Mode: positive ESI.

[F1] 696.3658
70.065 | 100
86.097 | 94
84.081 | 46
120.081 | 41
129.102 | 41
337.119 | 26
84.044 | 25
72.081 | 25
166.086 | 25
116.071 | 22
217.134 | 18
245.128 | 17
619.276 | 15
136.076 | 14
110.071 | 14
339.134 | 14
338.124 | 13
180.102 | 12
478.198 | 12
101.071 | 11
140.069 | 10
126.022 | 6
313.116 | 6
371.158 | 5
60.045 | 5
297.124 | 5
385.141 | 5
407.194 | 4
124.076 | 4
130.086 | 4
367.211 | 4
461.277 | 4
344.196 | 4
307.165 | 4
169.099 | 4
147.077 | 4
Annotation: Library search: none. Candidate ion formulas, none certain: C29H54N5O14+ (96% of fragment height). Fragments with one fitting formula: 129.102 C6H13N2O+, 120.081 C8H10N+, 116.071 C5H10NO2+, 110.071 C5H8N3+, 101.071 C4H9N2O+, 86.097 C5H12N+, 84.081 C5H10N+, 84.044 C4H6NO+, 72.081 C4H10N+, 70.065 C4H8N+. Observed at 3.0 min.

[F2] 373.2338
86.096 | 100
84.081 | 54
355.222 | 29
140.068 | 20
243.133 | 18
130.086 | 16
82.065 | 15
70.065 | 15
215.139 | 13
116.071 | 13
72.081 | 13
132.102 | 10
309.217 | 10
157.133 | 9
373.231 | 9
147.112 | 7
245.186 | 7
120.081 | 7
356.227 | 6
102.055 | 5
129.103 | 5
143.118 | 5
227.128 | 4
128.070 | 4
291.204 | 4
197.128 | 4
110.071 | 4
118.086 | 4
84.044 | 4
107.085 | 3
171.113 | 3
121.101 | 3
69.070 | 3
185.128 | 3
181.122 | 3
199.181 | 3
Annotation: Best ion formula, uncertain: C18H33N2O6+. (p = 0.68). Observed at 2.4 min.
Peak assignments: 70.065 = C4H8N+ | 72.081 = C4H10N+ | 82.065 = C5H8N+ | 84.081 = C5H10N+ | 86.096 = C5H12N+ | 102.055 = C4H8NO2+ | 116.071 = C5H10NO2+ | 120.081 = C8H10N+ | 128.070 = C6H10NO2+ | 129.103 = C6H13N2O+ | 130.086 = C6H12NO2+ | 132.102 = C6H14NO2+ | 143.118 = C7H15N2O+ | 147.112 = C6H15N2O2+ | 157.133 = C8H17N2O+ | 197.128 = C10H17N2O2+ | 215.139 = C10H19N2O3+ | 227.128 = C12H19O4+ | 243.133 = C11H19N2O4+ | 245.186 = C12H25N2O3+ | 309.217 = C17H29N2O3+ (CH2O2 + H2O lost) | 355.222 = C18H31N2O5+ (H2O lost) | 373.231 = precursor

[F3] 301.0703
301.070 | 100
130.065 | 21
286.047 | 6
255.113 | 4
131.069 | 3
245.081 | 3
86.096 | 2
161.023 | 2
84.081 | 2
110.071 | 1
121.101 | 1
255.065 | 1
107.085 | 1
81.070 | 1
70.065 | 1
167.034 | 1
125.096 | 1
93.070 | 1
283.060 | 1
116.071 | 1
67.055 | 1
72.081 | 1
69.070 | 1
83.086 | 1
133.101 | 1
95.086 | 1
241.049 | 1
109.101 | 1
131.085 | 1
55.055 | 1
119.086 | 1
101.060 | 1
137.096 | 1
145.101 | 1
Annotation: Best ion formula, uncertain: C16H13O6+. This scan alone may not settle the call. Observed at 2.9 min.

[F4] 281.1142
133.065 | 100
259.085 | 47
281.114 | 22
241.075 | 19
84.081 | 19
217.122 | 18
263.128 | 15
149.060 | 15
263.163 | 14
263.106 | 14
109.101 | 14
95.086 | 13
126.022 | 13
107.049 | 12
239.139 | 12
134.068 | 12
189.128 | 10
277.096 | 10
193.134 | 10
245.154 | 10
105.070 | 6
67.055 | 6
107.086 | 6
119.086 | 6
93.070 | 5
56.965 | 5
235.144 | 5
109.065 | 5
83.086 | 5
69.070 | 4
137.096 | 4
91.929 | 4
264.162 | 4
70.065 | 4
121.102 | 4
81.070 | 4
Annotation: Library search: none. No formula scored well. Fragments with one fitting formula: 119.086 C9H11+, 109.101 C8H13+, 107.086 C8H11+, 105.070 C8H9+, 95.086 C7H11+, 93.070 C7H9+, 84.081 C5H10N+, 67.055 C5H7+. Observed at 3.1 min.

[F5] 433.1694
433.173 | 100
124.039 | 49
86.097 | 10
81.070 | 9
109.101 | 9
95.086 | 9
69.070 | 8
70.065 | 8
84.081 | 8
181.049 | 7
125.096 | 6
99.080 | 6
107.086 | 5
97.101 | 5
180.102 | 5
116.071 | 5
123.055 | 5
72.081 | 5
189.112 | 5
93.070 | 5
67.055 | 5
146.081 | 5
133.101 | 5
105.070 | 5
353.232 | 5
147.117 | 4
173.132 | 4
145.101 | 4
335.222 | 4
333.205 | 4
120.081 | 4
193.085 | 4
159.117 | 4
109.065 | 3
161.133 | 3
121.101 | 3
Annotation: Best ion formula, uncertain: C22H26NO8+. The selected precursor is its M+1 isotope peak. (p = 0.53). Observed at 3.2 min.

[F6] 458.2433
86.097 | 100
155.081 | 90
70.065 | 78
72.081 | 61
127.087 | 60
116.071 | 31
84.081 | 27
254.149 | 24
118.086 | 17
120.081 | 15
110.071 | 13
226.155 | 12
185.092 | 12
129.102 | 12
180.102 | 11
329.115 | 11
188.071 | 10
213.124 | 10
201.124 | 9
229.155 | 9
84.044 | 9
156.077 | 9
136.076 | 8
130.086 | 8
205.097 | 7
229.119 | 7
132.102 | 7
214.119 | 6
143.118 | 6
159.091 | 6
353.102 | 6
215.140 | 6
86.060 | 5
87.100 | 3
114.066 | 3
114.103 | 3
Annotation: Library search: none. Candidate ion formulas, none certain: C28H32N3O3+ (100% of fragment height). Fragments with one fitting formula: 159.091 C10H11N2+, 132.102 C6H14NO2+, 120.081 C8H10N+, 118.086 C5H12NO2+, 116.071 C5H10NO2+, 86.097 C5H12N+, 86.060 C4H8NO+, 84.081 C5H10N+, 84.044 C4H6NO+, 72.081 C4H10N+, 70.065 C4H8N+. Observed at 2.4 min.

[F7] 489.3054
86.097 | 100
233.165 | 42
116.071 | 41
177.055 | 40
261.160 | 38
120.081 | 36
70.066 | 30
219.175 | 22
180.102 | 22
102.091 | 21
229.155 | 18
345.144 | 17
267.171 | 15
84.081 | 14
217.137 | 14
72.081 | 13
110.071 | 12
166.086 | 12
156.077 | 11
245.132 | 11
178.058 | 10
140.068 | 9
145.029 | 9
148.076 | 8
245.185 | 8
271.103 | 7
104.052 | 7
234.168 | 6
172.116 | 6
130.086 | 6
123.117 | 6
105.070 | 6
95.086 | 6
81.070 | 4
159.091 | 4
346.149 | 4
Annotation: Ion C26H41N4O5+, likely [M+H]+ of C26H40N4O5; structure open. This scan alone may not settle the call. (p = 0.89). Observed at 3.0 min.
Peak assignments: 70.066 = C4H8N+ | 72.081 = C4H10N+ | 84.081 = C5H10N+ | 86.097 = C5H12N+ | 95.086 = C7H11+ | 102.091 = C5H12NO+ | 105.070 = C8H9+ | 110.071 = C5H8N3+ | 116.071 = C5H10NO2+ | 120.081 = C8H10N+ | 123.117 = C9H15+ | 130.086 = C6H12NO2+ | 145.029 = C9H5O2+ | 148.076 = C9H10NO+ | 156.077 = C6H10N3O2+ | 166.086 = C9H12NO2+ | 177.055 = C10H9O3+ | 180.102 = C10H14NO2+ | 219.175 = C15H23O+ | 229.155 = C11H21N2O3+ | 233.165 = C14H21N2O+ | 245.132 = C19H17+ | 245.185 = C12H25N2O3+ | 261.160 = C15H21N2O2+ | 267.171 = C14H23N2O3+ | 271.103 = C10H15N4O5+ | 345.144 = C18H21N2O5+

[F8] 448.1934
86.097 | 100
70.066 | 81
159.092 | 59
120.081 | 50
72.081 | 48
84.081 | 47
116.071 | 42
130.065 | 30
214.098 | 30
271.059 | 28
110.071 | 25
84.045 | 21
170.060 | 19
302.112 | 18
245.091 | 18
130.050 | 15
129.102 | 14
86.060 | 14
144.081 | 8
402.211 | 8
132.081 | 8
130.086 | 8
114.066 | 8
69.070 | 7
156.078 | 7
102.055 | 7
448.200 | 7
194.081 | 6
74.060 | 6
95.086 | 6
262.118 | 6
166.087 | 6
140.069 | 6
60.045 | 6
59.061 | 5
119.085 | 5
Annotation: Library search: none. Candidate ion formulas, none certain: C18H30N3O10+ (97% of fragment height). Fragments with one fitting formula: 159.092 C10H11N2+, 144.081 C10H10N+, 132.081 C9H10N+, 130.065 C9H8N+, 130.050 C5H8NO3+, 120.081 C8H10N+, 119.085 C9H11+, 116.071 C5H10NO2+, 102.055 C4H8NO2+, 95.086 C7H11+, 86.097 C5H12N+, 86.060 C4H8NO+, 84.081 C5H10N+, 84.045 C4H6NO+, 74.060 C3H8NO+, 72.081 C4H10N+, 70.066 C4H8N+, 69.070 C5H9+, 60.045 C2H6NO+, 59.061 C2H7N2+. Observed at 2.6 min.

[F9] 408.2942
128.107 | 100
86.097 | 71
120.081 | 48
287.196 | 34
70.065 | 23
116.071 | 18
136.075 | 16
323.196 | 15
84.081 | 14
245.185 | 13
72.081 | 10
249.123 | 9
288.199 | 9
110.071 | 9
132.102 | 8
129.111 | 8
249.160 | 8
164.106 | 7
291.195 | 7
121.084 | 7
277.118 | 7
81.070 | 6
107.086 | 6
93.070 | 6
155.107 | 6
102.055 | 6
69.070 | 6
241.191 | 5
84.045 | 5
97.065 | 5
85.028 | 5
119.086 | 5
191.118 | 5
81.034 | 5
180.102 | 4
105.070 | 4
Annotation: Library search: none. Candidate ion formulas, none certain: C20H42NO7+ (64% of fragment height). Fragments with one fitting formula: 155.107 C9H15O2+, 120.081 C8H10N+, 116.071 C5H10NO2+, 110.071 C5H8N3+, 107.086 C8H11+, 102.055 C4H8NO2+, 93.070 C7H9+, 86.097 C5H12N+, 84.081 C5H10N+, 84.045 C4H6NO+, 81.070 C6H9+, 72.081 C4H10N+, 70.065 C4H8N+, 69.070 C5H9+. Observed at 2.6 min.

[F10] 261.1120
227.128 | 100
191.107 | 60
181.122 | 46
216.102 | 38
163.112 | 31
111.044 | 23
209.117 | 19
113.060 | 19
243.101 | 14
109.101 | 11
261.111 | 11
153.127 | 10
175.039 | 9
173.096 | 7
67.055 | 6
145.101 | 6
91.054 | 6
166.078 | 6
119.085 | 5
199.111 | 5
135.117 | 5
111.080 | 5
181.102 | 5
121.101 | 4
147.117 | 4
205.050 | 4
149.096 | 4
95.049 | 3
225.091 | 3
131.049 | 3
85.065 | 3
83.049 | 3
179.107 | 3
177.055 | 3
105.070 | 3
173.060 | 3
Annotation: Ion C15H17O4+, likely [M+H]+ of C15H16O4; structure open. Observed at 3.0 min.

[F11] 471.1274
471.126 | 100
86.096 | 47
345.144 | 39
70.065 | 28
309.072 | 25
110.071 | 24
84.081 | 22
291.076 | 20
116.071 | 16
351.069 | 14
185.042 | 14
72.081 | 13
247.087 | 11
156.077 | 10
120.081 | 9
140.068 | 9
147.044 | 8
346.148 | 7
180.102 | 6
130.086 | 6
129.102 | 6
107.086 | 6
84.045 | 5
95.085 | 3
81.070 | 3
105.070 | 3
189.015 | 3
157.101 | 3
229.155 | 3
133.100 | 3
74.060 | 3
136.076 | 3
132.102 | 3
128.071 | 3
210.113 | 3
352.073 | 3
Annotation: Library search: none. No formula scored well. Fragments with one fitting formula: 157.101 C12H13+, 136.076 C8H10NO+, 133.100 C10H13+, 132.102 C6H14NO2+, 130.086 C6H12NO2+, 129.102 C6H13N2O+, 120.081 C8H10N+, 116.071 C5H10NO2+, 107.086 C8H11+, 105.070 C8H9+, 95.085 C7H11+, 86.096 C5H12N+, 84.081 C5H10N+, 84.045 C4H6NO+, 81.070 C6H9+, 74.060 C3H8NO+, 72.081 C4H10N+, 70.065 C4H8N+. Observed at 2.8 min.

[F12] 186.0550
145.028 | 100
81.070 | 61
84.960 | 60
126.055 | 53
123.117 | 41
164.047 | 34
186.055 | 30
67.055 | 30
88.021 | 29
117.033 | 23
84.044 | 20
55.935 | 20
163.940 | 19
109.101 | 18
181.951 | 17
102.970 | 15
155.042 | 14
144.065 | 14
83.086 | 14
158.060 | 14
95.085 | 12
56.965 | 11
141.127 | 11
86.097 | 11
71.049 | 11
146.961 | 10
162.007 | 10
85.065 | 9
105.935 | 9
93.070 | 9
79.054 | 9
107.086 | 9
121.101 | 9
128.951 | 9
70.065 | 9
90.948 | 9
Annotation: Likely calcium adduct ion: CaC5H12N3O2+. (p = 0.52). Observed at 2.4 min.

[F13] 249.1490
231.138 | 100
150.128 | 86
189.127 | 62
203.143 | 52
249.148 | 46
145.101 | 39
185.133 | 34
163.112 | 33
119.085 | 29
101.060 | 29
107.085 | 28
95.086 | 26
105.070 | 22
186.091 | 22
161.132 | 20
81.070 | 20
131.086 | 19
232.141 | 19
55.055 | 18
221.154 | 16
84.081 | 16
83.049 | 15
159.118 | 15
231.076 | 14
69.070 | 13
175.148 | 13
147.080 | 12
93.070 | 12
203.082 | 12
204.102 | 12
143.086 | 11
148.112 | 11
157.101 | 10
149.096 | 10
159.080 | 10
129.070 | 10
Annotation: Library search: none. No formula scored well. Precursor loses H2O to 231.138, CH2O2 to 203.143, C2H4O2 to 189.127, CH2O2 + H2O to 185.133. Fragments with one fitting formula: 161.132 C12H17+, 159.118 C12H15+, 157.101 C12H13+, 145.101 C11H13+, 143.086 C11H11+, 131.086 C10H11+, 129.070 C10H9+, 119.085 C9H11+, 107.085 C8H11+, 105.070 C8H9+, 101.060 C5H9O2+, 95.086 C7H11+, 93.070 C7H9+, 84.081 C5H10N+, 81.070 C6H9+, 69.070 C5H9+, 55.055 C4H7+. Observed at 2.5 min.

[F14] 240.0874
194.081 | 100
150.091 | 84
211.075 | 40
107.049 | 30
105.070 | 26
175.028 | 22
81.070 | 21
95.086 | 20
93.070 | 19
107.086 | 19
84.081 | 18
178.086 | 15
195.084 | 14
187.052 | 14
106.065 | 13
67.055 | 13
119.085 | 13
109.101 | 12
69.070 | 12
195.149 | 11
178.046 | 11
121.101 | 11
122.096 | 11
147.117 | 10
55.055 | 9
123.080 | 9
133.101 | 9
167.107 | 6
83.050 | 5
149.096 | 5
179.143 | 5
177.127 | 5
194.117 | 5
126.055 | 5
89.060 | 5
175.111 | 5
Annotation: Best ion formula, uncertain: C11H14NO5+. This scan alone may not settle the call. (p = 0.82). Observed at 2.7 min.
Peak assignments: 55.055 = C4H7+ | 67.055 = C5H7+ | 69.070 = C5H9+ | 81.070 = C6H9+ | 83.050 = C5H7O+ | 84.081 = C5H10N+ | 89.060 = C4H9O2+ | 93.070 = C7H9+ | 95.086 = C7H11+ | 105.070 = C8H9+ | 106.065 = C7H8N+ | 107.049 = C7H7O+ | 107.086 = C8H11+ | 109.101 = C8H13+ | 119.085 = C9H11+ | 121.101 = C9H13+ | 122.096 = C8H12N+ | 123.080 = C8H11O+ | 126.055 = C6H8NO2+ | 133.101 = C10H13+ | 149.096 = C10H13O+ (CHNO4 lost) | 150.091 = C9H12NO+ (C2H2O4 lost) | 178.086 = C10H12NO2+ (CH2O3 lost) | 194.081 = C10H12NO3+ (CH2O2 lost)

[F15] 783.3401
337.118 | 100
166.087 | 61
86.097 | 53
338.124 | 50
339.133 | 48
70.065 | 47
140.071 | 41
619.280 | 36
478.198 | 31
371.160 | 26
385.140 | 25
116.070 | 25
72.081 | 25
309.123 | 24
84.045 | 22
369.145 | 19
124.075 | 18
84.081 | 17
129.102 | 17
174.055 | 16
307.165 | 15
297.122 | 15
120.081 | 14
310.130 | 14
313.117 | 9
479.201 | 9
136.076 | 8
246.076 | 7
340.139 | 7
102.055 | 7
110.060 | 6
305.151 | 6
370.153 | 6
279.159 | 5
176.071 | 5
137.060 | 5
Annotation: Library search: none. No formula scored well. Fragments with one fitting formula: 140.071 C7H10NO2+, 136.076 C8H10NO+, 120.081 C8H10N+, 116.070 C5H10NO2+, 102.055 C4H8NO2+, 86.097 C5H12N+, 84.081 C5H10N+, 84.045 C4H6NO+, 72.081 C4H10N+, 70.065 C4H8N+. Observed at 2.8 min.

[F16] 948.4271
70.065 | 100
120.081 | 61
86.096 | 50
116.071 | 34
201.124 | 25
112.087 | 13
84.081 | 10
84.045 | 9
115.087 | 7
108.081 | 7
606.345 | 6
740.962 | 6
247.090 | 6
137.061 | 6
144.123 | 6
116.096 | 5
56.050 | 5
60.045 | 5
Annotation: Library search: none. No formula scored well. Fragments with one fitting formula: 120.081 C8H10N+, 116.071 C5H10NO2+, 115.087 C5H11N2O+, 108.081 C7H10N+, 86.096 C5H12N+, 84.081 C5H10N+, 84.045 C4H6NO+, 70.065 C4H8N+, 56.050 C3H6N+. Observed at 2.5 min.

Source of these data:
Source: Mus musculus
Mass spectrometer: Q Exactive
Study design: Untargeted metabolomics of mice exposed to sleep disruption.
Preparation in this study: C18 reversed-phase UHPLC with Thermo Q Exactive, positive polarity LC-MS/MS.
Strain: C57BL/6N
Method: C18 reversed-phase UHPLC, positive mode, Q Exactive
Treatment: sleep disruption (group not specified)
Data set: ONR MouseStudy
Repository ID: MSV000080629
